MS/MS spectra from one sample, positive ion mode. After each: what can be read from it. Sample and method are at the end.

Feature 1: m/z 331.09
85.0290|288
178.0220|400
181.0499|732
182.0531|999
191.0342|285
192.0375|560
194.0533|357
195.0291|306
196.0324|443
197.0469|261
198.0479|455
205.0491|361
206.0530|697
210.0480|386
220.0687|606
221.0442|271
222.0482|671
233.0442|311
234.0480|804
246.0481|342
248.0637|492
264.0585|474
By mass alone: 85.0290 C4H5O2+. Formula: undetermined. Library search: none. Retention time: 1.2 min.

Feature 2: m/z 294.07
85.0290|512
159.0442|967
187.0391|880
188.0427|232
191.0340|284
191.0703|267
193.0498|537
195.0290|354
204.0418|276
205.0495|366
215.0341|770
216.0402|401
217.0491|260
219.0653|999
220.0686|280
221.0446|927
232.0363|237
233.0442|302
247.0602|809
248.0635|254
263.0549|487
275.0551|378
Likely calcium adduct ion: CaC14H19O2Cl+. Retention time: 1.2 min.

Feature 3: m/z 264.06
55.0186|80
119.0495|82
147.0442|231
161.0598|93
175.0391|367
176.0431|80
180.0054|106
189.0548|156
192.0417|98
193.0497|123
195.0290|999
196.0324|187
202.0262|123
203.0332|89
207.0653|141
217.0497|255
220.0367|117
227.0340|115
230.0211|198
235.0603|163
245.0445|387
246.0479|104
Likely metal adduct ion. Retention time: 1.2 min.

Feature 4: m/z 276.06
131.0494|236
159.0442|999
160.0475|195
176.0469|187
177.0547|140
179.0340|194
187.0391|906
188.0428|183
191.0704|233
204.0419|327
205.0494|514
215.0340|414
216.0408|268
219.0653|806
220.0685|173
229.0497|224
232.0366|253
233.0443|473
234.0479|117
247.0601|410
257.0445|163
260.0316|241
Likely calcium adduct ion: CaC6H17N2O6Na+. Retention time: 1.2 min.

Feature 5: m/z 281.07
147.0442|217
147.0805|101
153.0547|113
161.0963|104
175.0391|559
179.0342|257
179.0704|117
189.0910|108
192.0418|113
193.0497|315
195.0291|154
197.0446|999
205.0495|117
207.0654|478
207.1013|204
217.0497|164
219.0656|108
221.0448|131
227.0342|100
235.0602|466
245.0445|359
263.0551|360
Likely metal adduct ion. Retention time: 1.2 min.

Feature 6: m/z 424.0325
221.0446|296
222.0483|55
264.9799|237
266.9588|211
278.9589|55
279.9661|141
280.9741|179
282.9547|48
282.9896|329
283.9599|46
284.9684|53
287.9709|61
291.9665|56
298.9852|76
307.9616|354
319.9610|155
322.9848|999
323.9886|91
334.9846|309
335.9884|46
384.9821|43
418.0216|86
Likely inorganic or metal-containing ion. Retention time: 1.2 min.

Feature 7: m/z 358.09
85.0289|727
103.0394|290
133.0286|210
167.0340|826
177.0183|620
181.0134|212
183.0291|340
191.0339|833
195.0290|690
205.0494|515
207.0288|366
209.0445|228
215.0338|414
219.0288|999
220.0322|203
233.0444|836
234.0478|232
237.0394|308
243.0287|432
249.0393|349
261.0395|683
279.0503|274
By mass alone: 103.0394 C4H7O3+, 85.0289 C4H5O2+. Formula: undetermined. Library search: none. Retention time: 1.3 min.

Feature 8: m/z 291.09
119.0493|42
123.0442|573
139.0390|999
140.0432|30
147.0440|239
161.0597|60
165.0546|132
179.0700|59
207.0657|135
By mass alone: 139.0390 C7H7O3+, 123.0442 C7H7O2+. Formula: undetermined. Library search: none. Retention time: 1.3 min.

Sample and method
Species: Euphorbiaceae
Instrument: Q-Exactive Plus
Preparation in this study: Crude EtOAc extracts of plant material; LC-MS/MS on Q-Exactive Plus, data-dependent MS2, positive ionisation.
Method: Q-Exactive Plus, ddMS2, positive mode
Material: plant crude extract
Extract: ethyl acetate
Setting: New Caledonia
Title: New Caledonian Euphorbiaceae part2
